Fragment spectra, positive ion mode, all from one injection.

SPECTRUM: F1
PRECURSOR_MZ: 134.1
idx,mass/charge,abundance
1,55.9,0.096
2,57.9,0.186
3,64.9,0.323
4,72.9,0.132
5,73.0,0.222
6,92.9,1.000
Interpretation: Likely inorganic or metal-containing ion. This scan alone may not settle the call. Confidence 0.77. Retention 668 s.

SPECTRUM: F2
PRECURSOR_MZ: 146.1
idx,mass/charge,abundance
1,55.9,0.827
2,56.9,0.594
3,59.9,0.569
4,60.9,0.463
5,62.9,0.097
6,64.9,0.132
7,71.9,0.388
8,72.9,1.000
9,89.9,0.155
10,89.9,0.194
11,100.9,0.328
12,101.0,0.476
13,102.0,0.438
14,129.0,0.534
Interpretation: Likely inorganic or metal-containing ion. This scan alone may not settle the call. Confidence 0.78. Retention 669 s.

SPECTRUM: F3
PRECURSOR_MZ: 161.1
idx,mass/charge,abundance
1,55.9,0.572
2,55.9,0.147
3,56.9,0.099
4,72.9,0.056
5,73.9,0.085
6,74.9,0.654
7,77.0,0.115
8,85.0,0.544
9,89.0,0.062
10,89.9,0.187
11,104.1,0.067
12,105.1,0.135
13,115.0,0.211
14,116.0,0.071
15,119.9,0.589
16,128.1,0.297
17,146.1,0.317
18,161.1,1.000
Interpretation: Likely inorganic or metal-containing ion. This scan alone may not settle the call. Confidence 0.78. Retention 669 s.

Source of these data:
MS platform: ABI Sciex 5600 TripleTOF
Run type: standard
Sample: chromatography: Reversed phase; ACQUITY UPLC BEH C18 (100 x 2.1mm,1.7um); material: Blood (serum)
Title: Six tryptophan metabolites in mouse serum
